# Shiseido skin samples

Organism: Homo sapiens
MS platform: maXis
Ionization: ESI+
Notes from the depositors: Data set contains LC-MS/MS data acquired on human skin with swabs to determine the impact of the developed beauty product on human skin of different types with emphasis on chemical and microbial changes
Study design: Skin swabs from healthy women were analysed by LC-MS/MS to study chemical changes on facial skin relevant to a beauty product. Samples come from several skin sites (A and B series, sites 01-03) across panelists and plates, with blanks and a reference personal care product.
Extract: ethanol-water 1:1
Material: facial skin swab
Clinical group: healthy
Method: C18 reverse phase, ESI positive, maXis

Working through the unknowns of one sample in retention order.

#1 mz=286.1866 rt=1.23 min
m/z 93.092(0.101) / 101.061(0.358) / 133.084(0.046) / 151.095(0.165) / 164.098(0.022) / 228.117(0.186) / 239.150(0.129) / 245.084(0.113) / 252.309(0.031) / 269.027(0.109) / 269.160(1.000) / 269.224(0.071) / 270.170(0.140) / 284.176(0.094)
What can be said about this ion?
Likely formula C11H24O7 ([M+NH4]+, ion C11H28NO7+). This scan alone may not settle the call.
Candidates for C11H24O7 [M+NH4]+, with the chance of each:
- 22% 1,3-bis[2-(2-hydroxyethoxy)ethoxy]propan-2-ol, OCCOCCOCC(O)COCCOCCO
- 8% OCCOCC(CO)(COCCO)COCCO
- 4% COCC(O)COCC(O)COCC(O)COC
- 3% COCC(CO)(CO)COCC(CO)(CO)CO
- 3% OCCOCCOCCOCC(CO)(CO)CO
- 60% other
Assigned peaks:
- 101.061 C5H9O2+
- 239.150 C10H23O6+ loss of CH5NO
- 269.160 C11H25O7+ loss of NH3

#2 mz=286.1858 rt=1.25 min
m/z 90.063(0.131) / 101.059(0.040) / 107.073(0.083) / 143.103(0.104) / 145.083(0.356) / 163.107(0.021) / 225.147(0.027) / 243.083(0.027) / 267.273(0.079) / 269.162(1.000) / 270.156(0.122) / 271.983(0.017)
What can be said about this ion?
Likely formula C11H24O7 ([M+NH4]+, ion C11H28NO7+). This scan alone may not settle the call.
Candidates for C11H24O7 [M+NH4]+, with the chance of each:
- 11% 2-[2-[2,3-bis(2-hydroxyethoxy)propoxy]ethoxy]ethanol, OCCOCCOCC(COCCO)OCCO
- 11% 1,3-bis[2-(2-hydroxyethoxy)ethoxy]propan-2-ol, OCCOCCOCC(O)COCCOCCO
- 6% OCCOCC(CO)(COCCO)COCCO
- 5% COCC(CO)(CO)COCC(CO)(CO)CO
- 67% other
Assigned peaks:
- 101.059 C5H9O2+
- 269.162 C11H25O7+ loss of NH3
- 270.156 C10H24NO7+ loss of CH4

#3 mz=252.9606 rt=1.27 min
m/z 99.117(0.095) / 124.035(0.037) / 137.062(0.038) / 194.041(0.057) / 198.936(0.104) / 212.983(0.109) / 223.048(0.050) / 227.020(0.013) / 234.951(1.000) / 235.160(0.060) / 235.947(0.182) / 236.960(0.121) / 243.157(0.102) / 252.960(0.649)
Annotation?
Likely inorganic or metal-containing ion. This scan alone may not settle the call.

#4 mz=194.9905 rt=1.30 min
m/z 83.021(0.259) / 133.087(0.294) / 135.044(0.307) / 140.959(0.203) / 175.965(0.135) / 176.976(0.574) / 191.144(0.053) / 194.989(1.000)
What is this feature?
Best ion formula, uncertain: C6H4NaO6+. This scan alone may not settle the call.

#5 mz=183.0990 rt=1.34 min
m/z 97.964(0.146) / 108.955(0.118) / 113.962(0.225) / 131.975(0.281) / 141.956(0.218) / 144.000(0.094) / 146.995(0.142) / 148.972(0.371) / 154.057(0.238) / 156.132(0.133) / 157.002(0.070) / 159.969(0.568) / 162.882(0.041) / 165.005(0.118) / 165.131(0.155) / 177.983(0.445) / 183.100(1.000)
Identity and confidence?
Likely inorganic or metal-containing ion. This scan alone may not settle the call.

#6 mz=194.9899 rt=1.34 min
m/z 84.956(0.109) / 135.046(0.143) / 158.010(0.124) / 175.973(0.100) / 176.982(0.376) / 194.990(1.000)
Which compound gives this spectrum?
The ion is C6H4NaO6+. This scan alone may not settle the call.

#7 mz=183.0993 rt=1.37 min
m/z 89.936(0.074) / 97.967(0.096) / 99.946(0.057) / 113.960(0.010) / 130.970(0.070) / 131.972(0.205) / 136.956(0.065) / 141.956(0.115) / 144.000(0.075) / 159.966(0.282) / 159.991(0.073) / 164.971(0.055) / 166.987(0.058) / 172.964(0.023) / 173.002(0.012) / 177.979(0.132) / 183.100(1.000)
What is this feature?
Likely inorganic or metal-containing ion.

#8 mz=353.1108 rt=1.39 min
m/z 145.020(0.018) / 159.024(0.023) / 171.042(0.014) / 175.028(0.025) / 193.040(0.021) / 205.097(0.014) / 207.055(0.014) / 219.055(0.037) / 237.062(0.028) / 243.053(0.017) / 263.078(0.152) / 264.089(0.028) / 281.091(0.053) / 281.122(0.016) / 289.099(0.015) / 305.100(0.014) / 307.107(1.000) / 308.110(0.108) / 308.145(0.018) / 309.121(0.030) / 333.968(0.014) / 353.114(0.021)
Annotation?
Best ion formula, uncertain: C19H17N2O5+. This scan alone may not settle the call.
Assigned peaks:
- 281.091 C16H13N2O3+ loss of C3H4O2
- 307.107 C18H15N2O3+ loss of CH2O2
- 353.114 C19H17N2O5+ (precursor)

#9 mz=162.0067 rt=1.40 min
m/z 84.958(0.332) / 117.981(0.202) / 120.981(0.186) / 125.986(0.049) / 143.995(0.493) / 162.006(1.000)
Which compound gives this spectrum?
Likely inorganic or metal-containing ion. This scan alone may not settle the call.

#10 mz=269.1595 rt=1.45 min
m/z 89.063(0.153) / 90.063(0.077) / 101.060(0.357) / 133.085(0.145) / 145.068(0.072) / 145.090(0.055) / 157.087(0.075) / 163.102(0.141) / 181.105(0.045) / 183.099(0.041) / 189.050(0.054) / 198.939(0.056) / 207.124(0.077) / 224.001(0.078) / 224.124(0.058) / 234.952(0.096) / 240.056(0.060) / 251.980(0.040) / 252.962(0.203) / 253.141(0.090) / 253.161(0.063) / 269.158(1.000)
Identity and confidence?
The ion is C11H25O7+. This scan alone may not settle the call.

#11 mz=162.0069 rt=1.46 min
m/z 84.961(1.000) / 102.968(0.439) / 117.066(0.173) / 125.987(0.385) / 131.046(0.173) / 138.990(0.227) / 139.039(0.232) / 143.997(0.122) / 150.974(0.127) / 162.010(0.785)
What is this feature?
Likely inorganic or metal-containing ion.

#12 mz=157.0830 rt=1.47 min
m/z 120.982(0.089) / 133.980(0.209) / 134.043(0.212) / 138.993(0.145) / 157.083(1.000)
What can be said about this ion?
Best ion formula, uncertain: C6H14NaO3+. This scan alone may not settle the call.

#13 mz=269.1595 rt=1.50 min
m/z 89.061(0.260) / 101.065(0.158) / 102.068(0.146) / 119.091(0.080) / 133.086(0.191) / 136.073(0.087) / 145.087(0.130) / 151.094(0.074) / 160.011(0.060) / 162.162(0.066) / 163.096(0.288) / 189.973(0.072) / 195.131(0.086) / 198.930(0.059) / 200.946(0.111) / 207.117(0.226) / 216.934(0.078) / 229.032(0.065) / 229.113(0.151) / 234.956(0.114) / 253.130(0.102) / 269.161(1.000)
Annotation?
The ion is C11H25O7+. This scan alone may not settle the call.

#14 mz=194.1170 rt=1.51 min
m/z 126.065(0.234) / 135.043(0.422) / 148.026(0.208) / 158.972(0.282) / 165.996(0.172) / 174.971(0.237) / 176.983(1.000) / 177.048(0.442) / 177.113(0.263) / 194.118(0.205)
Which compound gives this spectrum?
Best ion formula, uncertain: C11H16NO2+. This scan alone may not settle the call. Some main peaks are unassigned, so the spectrum may be mixed.

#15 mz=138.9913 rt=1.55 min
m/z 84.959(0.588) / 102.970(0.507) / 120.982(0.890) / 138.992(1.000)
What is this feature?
Reads as calcium adduct ion (CaCH7O5+).

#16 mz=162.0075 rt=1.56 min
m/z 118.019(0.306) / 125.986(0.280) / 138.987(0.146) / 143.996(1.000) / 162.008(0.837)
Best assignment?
Likely inorganic or metal-containing ion. This scan alone may not settle the call.

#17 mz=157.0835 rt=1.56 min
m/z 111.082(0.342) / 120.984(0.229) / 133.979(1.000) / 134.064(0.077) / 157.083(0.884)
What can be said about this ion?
Best ion formula, uncertain: C6H14NaO3+. This scan alone may not settle the call. Some main peaks are unassigned, so the spectrum may be mixed.

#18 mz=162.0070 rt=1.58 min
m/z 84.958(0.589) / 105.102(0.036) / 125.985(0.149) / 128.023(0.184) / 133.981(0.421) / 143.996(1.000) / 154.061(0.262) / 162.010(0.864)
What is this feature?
Likely inorganic or metal-containing ion.

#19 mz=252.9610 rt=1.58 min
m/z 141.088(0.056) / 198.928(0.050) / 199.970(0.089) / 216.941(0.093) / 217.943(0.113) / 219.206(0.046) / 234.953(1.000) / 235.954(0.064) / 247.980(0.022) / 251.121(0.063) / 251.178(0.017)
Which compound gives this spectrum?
Likely inorganic or metal-containing ion.

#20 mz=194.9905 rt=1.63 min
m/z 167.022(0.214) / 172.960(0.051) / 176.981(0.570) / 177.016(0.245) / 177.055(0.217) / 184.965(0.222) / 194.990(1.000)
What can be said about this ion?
The ion is C6H4NaO6+. This scan alone may not settle the call.

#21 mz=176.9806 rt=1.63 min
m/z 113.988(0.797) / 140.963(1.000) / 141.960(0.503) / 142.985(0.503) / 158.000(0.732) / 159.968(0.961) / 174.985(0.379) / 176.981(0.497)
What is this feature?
Likely inorganic or metal-containing ion.

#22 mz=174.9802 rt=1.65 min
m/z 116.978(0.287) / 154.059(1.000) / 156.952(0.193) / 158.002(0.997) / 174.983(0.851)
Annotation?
Likely inorganic or metal-containing ion. This scan alone may not settle the call.
